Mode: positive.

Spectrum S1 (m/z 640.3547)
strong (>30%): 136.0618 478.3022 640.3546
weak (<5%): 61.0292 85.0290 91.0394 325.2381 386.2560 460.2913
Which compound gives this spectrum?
Ion formula probably C30H50N5O10+. (p = 0.51). Retention 344 s.
Peak assignments: m/z 85.0290 C4H5O2+; m/z 136.0618 C5H6N5+; m/z 325.2381 C19H33O4+; m/z 386.2560 C21H32N5O2+; m/z 640.3546 C30H50N5O10+ (precursor)

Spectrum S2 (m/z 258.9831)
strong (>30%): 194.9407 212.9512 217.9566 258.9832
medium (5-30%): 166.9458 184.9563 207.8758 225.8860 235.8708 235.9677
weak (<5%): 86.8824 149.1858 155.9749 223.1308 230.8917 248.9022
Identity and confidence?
Reads as inorganic or metal-containing ion. (p = 0.80). Retention 341 s.

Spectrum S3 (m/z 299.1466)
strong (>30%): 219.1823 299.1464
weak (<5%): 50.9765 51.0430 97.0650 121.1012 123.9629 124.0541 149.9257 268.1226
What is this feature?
Ion formula probably C13H24NaO6+. This ion alone may not settle the call. Retention 350 s.

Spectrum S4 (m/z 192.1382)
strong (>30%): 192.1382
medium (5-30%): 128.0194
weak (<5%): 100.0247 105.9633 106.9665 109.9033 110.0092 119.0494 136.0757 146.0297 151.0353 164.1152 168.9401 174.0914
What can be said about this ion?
Composition C12H18NO+; not identified further. A better scan would help confirm this. Retention 338 s.

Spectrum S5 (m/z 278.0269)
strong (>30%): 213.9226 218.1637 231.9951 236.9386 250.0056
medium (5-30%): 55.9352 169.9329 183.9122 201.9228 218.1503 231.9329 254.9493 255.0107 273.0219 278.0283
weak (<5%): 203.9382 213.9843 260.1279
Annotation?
Reads as inorganic or metal-containing ion. (p = 0.80). Retention 343 s.

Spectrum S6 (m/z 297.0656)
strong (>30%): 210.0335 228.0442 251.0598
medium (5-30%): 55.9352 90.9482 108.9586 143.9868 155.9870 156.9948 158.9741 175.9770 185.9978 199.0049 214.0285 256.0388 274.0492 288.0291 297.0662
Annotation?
Reads as iron adduct ion (FeC12H19NO4+). (p = 0.89). Retention 342 s.

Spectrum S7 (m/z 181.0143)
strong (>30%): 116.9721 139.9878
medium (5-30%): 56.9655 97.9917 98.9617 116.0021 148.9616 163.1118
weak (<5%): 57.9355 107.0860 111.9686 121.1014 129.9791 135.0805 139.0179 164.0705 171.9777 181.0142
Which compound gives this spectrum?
Reads as inorganic or metal-containing ion. (p = 0.80). Retention 349 s.

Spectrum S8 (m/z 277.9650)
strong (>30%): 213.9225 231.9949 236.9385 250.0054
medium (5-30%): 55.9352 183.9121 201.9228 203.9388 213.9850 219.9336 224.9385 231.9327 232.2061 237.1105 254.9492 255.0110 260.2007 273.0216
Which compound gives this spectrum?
Reads as inorganic or metal-containing ion. (p = 0.80). Retention 339 s.

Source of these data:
Source given for the study: environmental samples
Sample metadata: extract: PPL solid-phase extraction; method: laboratory 8; material: algae extract
Data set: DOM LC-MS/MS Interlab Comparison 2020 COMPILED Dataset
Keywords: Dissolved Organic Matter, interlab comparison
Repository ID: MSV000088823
